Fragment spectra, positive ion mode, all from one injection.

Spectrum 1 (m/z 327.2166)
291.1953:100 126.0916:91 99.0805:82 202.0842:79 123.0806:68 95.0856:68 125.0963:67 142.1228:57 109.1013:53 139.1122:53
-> Mass differences fit 2 H2O to 291.1953. Low-mass fragments fit 142.1228 C8H16NO+, 139.1122 C9H15O+, 126.0916 C7H12NO+, 125.0963 C8H13O+, 123.0806 C8H11O+, 109.1013 C8H13+, 99.0805 C6H11O+, 95.0856 C7H11+. Retention time: 3.5 min.

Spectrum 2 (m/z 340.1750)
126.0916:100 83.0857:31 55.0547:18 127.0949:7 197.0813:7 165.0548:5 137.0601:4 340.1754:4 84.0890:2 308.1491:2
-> Ion formula probably C17H26NO6+. Retention time: 3.4 min.
Peaks:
  340.1754 = C17H26NO6+ (precursor)
  197.0813 = C10H13O4+
  165.0548 = C9H9O3+
  137.0601 = C8H9O2+
  126.0916 = C7H12NO+
  83.0857 = C6H11+
  55.0547 = C4H7+

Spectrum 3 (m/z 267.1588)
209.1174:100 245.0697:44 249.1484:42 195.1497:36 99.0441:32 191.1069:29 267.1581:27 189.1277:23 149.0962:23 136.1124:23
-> Likely formula C15H22O4 ([M+H]+, ion C15H23O4+). Retention time: 3.1 min.
Peaks:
  267.1581 = C15H23O4+ (precursor)
  249.1484 = C15H21O3+ (loss of H2O)
  209.1174 = C12H17O3+ (loss of C3H6O)
  191.1069 = C12H15O2+ (loss of C3H8O2)
  189.1277 = C13H17O+ (loss of C2H6O3)
  149.0962 = C10H13O+
  99.0441 = C5H7O2+

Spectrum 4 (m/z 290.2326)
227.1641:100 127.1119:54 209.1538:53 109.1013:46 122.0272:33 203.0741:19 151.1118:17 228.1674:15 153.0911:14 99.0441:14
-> Likely formula C15H28O4 ([M+NH4]+, ion C15H32NO4+). Retention time: 2.8 min.
Peaks:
  227.1641 = C13H23O3+ (loss of C2H9NO)
  209.1538 = C13H21O2+ (loss of C2H11NO2)
  153.0911 = C9H13O2+
  151.1118 = C10H15O+
  127.1119 = C8H15O+
  109.1013 = C8H13+
  99.0441 = C5H7O2+

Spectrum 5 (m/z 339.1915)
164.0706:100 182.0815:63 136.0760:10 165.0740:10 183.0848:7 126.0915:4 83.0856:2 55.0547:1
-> Formula candidates: C17H27N2O5+ (82% of fragment height). Top candidate: [M+H]+ of C17H26N2O5. If C17H27N2O5+: fragment formulas: 182.0815 C9H12NO3+, 164.0706 C9H10NO2+, 136.0760 C8H10NO+. Retention time: 3.1 min.

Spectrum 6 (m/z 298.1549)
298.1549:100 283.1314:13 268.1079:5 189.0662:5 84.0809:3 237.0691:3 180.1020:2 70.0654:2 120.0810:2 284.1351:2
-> Ion formula probably C17H20N3O2+. Retention time: 2.8 min.
Peaks:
  298.1549 = C17H20N3O2+ (precursor)
  283.1314 = C16H17N3O2+•
  268.1079 = C15H14N3O2+ (loss of C2H6)
  189.0662 = C10H9N2O2+
  180.1020 = C10H14NO2+
  120.0810 = C8H10N+
  84.0809 = C5H10N+
  70.0654 = C4H8N+

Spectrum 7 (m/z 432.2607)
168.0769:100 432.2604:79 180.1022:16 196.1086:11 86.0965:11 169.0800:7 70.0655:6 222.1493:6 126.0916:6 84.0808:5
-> Tentatively COc1nc(N2CCN(CCCCN3C(=O)CC4(CCCC4)CC3=O)CC2)ncc1O (C22H33N5O4, [M+H]+). Likely class: Diazinanes. Retention time: 3.0 min.
Structure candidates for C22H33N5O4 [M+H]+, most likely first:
  COc1nc(N2CCN(CCCCN3C(=O)CC4(CCCC4)CC3=O)CC2)ncc1O, p=0.53
  none of these, p=0.47
Peaks:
  432.2604 = C22H34N5O4+ (precursor)
  222.1493 = C13H20NO2+
  196.1086 = C9H14N3O2+
  180.1022 = C10H14NO2+
  168.0769 = C7H10N3O2+
  126.0916 = C7H12NO+
  86.0965 = C5H12N+
  84.0808 = C5H10N+
  70.0655 = C4H8N+

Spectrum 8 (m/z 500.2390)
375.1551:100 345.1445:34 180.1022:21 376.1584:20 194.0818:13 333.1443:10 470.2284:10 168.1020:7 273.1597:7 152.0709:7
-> Mass differences fit CH2O to 470.2284. Formula candidates: C26H34N3O7+ (93% of fragment height). Top candidate: [M+H]+ of C26H33N3O7. If C26H34N3O7+: main product ions: 470.2284 C25H32N3O6+, 375.1551 C19H23N2O6+, 345.1445 C18H21N2O5+, 333.1443 C17H21N2O5+, 273.1597 C16H21N2O2+, 194.0818 C10H12NO3+, 180.1022 C10H14NO2+, 168.1020 C9H14NO2+, 152.0709 C8H10NO2+. Retention time: 3.5 min.

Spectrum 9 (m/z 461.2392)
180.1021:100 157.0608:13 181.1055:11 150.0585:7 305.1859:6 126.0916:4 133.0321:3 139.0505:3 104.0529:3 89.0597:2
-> Low-mass fragments fit 157.0608 C6H9N2O3+. Formula candidates: C23H33N4O6+ (84% of fragment height). Retention time: 3.2 min.

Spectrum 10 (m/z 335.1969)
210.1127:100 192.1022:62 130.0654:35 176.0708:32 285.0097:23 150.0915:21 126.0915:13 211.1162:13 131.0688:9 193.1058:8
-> Low-mass fragments fit 150.0915 C9H12NO+, 130.0654 C9H8N+, 126.0915 C7H12NO+. Formula candidates: C18H27N2O4+ (72% of fragment height). Retention time: 3.2 min.

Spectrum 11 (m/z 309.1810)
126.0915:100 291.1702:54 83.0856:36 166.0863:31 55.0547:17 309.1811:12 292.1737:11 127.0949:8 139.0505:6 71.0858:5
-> Composition C16H25N2O4+; not identified further. This scan alone may not settle the call. Retention time: 2.9 min.
Peaks:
  309.1811 = C16H25N2O4+ (precursor)
  291.1702 = C16H23N2O3+ (loss of H2O)
  166.0863 = C9H12NO2+
  139.0505 = C6H7N2O2+
  126.0915 = C7H12NO+
  83.0856 = C6H11+
  71.0858 = C5H11+
  55.0547 = C4H7+

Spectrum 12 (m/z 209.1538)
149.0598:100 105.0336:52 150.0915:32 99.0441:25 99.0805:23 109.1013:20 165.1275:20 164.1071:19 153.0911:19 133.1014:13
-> Likely formula C13H20O2 ([M+H]+, ion C13H21O2+). Retention time: 3.3 min.
Peaks:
  165.1275 = C11H17O+ (loss of C2H4O)
  153.0911 = C9H13O2+ (loss of C4H8)
  133.1014 = C10H13+ (loss of C3H8O2)
  109.1013 = C8H13+
  105.0336 = C7H5O+
  99.0805 = C6H11O+
  99.0441 = C5H7O2+

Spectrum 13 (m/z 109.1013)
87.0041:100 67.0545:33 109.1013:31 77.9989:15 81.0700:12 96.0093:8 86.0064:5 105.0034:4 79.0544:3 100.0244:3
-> Composition C8H13+; not identified further. This scan alone may not settle the call. Some main peaks are unassigned, so the spectrum may be mixed. Retention time: 2.9 min.

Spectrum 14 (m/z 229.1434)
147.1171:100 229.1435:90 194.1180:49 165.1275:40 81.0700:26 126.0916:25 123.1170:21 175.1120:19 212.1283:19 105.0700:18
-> Tentatively the lipid FA 12:2;O2 (C12H20O4, [M+H]+). Retention time: 3.1 min.
Peaks:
  229.1435 = C12H21O4+ (precursor)
  175.1120 = C12H15O+ (loss of 3 H2O)
  165.1275 = C11H17O+ (loss of CH2O2 + H2O)
  147.1171 = C11H15+ (loss of CH6O4)
  123.1170 = C9H15+
  105.0700 = C8H9+
  81.0700 = C6H9+

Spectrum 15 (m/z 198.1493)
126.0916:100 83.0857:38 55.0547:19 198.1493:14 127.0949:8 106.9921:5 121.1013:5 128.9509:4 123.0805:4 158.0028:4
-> Ion formula probably C11H20NO2+. Retention time: 3.3 min.
Peaks:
  198.1493 = C11H20NO2+ (precursor)
  126.0916 = C7H12NO+ (loss of C4H8O)
  123.0805 = C8H11O+ (loss of C3H9NO)
  121.1013 = C9H13+ (loss of C2H7NO2)
  83.0857 = C6H11+
  55.0547 = C4H7+

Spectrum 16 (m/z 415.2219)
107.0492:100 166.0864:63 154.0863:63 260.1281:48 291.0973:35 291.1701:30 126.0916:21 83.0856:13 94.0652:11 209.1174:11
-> Likely formula C23H30N2O5 ([M+H]+, ion C23H31N2O5+). Retention time: 3.4 min.
Peaks:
  291.1701 = C16H23N2O3+
  291.0973 = C14H15N2O5+
  260.1281 = C15H18NO3+
  209.1174 = C12H17O3+
  166.0864 = C9H12NO2+
  154.0863 = C8H12NO2+
  126.0916 = C7H12NO+
  107.0492 = C7H7O+
  94.0652 = C6H8N+
  83.0856 = C6H11+

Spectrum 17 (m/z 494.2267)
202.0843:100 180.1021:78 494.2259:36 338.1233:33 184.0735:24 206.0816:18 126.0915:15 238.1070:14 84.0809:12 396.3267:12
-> Low-mass fragments fit 126.0915 C7H12NO+, 84.0809 C5H10N+. Retention time: 3.4 min.

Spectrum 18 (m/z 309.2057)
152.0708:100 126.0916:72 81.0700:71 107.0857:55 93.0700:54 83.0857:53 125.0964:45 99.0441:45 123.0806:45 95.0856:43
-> Composition C18H29O4+; not identified further. Retention time: 3.3 min.
Peaks:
  125.0964 = C8H13O+
  123.0806 = C8H11O+
  107.0857 = C8H11+
  99.0441 = C5H7O2+
  95.0856 = C7H11+
  93.0700 = C7H9+
  83.0857 = C6H11+
  81.0700 = C6H9+

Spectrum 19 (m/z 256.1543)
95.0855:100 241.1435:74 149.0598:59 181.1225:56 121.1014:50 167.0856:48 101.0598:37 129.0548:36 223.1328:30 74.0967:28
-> Ion formula probably C13H22NO4+. Retention time: 3.2 min.
Peaks:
  181.1225 = C11H17O2+ (loss of C2H5NO2)
  167.0856 = C13H11+ (loss of H11NO4)
  129.0548 = C6H9O3+
  121.1014 = C9H13+
  101.0598 = C5H9O2+
  95.0855 = C7H11+

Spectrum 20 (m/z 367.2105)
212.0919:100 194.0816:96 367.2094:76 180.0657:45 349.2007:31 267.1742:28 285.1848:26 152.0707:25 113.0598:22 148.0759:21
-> Mass differences fit H2O to 349.2007. Low-mass fragments fit 152.0707 C8H10NO2+, 113.0598 C6H9O2+. Retention time: 3.2 min.

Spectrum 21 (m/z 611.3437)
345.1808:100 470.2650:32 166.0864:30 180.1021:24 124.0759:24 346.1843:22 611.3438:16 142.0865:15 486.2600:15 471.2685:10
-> Likely formula C33H46N4O7 ([M+H]+, ion C33H47N4O7+). Retention time: 3.1 min.
Structure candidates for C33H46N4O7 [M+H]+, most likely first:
  CCC1C(C=C2NC(Cc3[nH]c(CC4NC(=O)C(C(C)O)=C4C)c(C)c3CCC(=O)O)=C(CCC(=O)O)C2C)NC(=O)C1C, p=0.09
  CCC1C(CC2=NC(Cc3[nH]c(CC4NC(=O)C(CCO)=C4C)c(C)c3CCC(=O)O)C(CCC(=O)O)=C2C)NC(=O)C1C (in silico), p=0.07
  CCC1=C(C)C(Cc2[nH]c(Cc3[nH]c(CC4NC(=O)C(C)C4CCO)c(C)c3CCC(=O)O)c(CCC(=O)O)c2C)NC1=O (in silico), p=0.04
  none of these, p=0.80
Peaks:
  611.3438 = C33H47N4O7+ (precursor)
  486.2600 = C26H36N3O6+
  470.2650 = C26H36N3O5+
  345.1808 = C19H25N2O4+
  180.1021 = C10H14NO2+
  166.0864 = C9H12NO2+
  142.0865 = C7H12NO2+
  124.0759 = C7H10NO+

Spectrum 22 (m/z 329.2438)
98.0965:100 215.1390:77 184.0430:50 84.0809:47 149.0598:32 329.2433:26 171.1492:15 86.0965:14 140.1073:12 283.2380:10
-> Ion formula probably C17H33N2O4+. Retention time: 2.9 min.
Peaks:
  329.2433 = C17H33N2O4+ (precursor)
  283.2380 = C16H31N2O2+ (loss of CH2O2)
  215.1390 = C10H19N2O3+
  171.1492 = C9H19N2O+
  149.0598 = C9H9O2+
  140.1073 = C8H14NO+
  98.0965 = C6H12N+
  86.0965 = C5H12N+
  84.0809 = C5H10N+

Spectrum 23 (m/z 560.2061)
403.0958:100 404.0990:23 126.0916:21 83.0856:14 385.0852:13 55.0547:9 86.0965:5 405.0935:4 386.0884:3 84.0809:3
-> Low-mass fragments fit 126.0916 C7H12NO+, 83.0856 C6H11+, 55.0547 C4H7+. Formula candidates: C21H35N3NaO13+ (96% of fragment height). Retention time: 2.8 min.

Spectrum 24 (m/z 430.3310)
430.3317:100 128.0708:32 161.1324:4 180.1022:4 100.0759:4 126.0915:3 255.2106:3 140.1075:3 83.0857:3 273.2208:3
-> Likely formula C27H43NO3 ([M+H]+, ion C27H44NO3+). Retention time: 3.4 min.
Peaks:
  430.3317 = C27H44NO3+ (precursor)
  273.2208 = C19H29O+
  255.2106 = C19H27+
  180.1022 = C10H14NO2+
  161.1324 = C12H17+
  140.1075 = C8H14NO+
  128.0708 = C6H10NO2+
  126.0915 = C7H12NO+
  100.0759 = C5H10NO+
  83.0857 = C6H11+

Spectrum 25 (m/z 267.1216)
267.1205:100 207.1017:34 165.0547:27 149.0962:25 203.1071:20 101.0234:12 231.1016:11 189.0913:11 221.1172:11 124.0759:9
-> Mass differences fit 2 H2O to 231.1016, CH2O2 to 221.1172, C2H4O2 to 207.1017. Low-mass fragments fit 149.0962 C10H13O+, 124.0759 C7H10NO+, 101.0234 C4H5O3+. Retention time: 3.3 min.

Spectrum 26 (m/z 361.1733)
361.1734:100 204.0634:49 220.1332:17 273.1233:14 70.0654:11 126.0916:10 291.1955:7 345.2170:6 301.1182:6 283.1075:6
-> Low-mass fragments fit 126.0916 C7H12NO+, 70.0654 C4H8N+. Retention time: 3.1 min.

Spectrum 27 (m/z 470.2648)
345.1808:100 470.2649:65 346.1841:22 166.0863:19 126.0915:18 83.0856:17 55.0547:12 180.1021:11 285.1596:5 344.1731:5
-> Ion formula probably C26H36N3O5+. May be an in-source fragment. Retention time: 3.2 min.
Peaks:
  470.2649 = C26H36N3O5+ (precursor)
  345.1808 = C19H25N2O4+
  285.1596 = C17H21N2O2+
  180.1021 = C10H14NO2+
  166.0863 = C9H12NO2+
  126.0915 = C7H12NO+
  83.0856 = C6H11+
  55.0547 = C4H7+

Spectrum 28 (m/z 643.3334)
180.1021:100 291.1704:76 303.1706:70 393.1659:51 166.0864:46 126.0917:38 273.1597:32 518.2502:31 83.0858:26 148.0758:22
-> Likely formula C33H46N4O9 ([M+H]+, ion C33H47N4O9+). This scan alone may not settle the call. Retention time: 3.4 min.
Peaks:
  518.2502 = C26H36N3O8+
  393.1659 = C19H25N2O7+
  303.1706 = C17H23N2O3+
  291.1704 = C16H23N2O3+
  273.1597 = C16H21N2O2+
  180.1021 = C10H14NO2+
  166.0864 = C9H12NO2+
  148.0758 = C9H10NO+
  126.0917 = C7H12NO+
  83.0858 = C6H11+

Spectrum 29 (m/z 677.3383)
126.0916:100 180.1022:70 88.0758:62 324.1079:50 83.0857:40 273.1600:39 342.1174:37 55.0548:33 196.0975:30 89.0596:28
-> Low-mass fragments fit 126.0916 C7H12NO+, 89.0596 C4H9O2+, 88.0758 C4H10NO+, 83.0857 C6H11+, 55.0548 C4H7+. Retention time: 3.4 min.

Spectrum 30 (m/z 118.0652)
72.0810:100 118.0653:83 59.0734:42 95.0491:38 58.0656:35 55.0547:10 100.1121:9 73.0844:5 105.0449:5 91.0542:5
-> Composition C8H8N+; not identified further. Retention time: 3.2 min.

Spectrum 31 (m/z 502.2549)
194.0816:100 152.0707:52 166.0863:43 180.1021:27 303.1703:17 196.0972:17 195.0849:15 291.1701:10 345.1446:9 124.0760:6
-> Formula candidates: C26H36N3O7+ (94% of fragment height). Top candidate: [M+H]+ of C26H35N3O7. If C26H36N3O7+: assigned ions: 345.1446 C18H21N2O5+, 303.1703 C17H23N2O3+, 291.1701 C16H23N2O3+, 196.0972 C10H14NO3+, 194.0816 C10H12NO3+, 180.1021 C10H14NO2+, 166.0863 C9H12NO2+, 152.0707 C8H10NO2+, 124.0760 C7H10NO+. Retention time: 3.4 min.

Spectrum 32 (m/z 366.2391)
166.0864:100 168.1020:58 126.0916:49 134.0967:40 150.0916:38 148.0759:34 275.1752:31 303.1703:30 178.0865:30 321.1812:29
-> Mass differences fit C2H7N to 321.1812, C3H9NO2 to 275.1752. Formula candidates: C19H32N3O4+ (100% of fragment height). Top candidate: [M+H]+ of C19H31N3O4. If C19H32N3O4+: fragments: 321.1812 C17H25N2O4+, 303.1703 C17H23N2O3+, 275.1752 C16H23N2O2+, 178.0865 C10H12NO2+, 168.1020 C9H14NO2+, 166.0864 C9H12NO2+, 150.0916 C9H12NO+, 148.0759 C9H10NO+, 134.0967 C9H12N+, 126.0916 C7H12NO+. Retention time: 3.4 min.

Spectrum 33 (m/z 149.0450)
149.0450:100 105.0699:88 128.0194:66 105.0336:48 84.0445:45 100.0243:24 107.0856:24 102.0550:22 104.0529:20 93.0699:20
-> Low-mass fragments fit 84.0445 C4H6NO+. Retention time: 2.8 min.

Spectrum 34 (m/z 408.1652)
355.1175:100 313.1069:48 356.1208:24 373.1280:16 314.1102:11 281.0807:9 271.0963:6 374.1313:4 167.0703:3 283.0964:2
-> Tentatively COc1cc(CCC(=O)O)cc(-c2cc(CCC(=O)O)cc(OC)c2O)c1O (C20H22O8, [M+NH4]+). Retention time: 3.3 min.
Structure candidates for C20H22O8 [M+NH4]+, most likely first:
  COc1cc(CCC(=O)O)cc(-c2cc(CCC(=O)O)cc(OC)c2O)c1O, p=0.64
  none of these, p=0.36
Peaks:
  373.1280 = C20H21O7+ (loss of H2O + NH3)
  355.1175 = C20H19O6+ (loss of 2 H2O + NH3)
  313.1069 = C18H17O5+ (loss of C2H9NO3)
  281.0807 = C17H13O4+
  271.0963 = C16H15O4+

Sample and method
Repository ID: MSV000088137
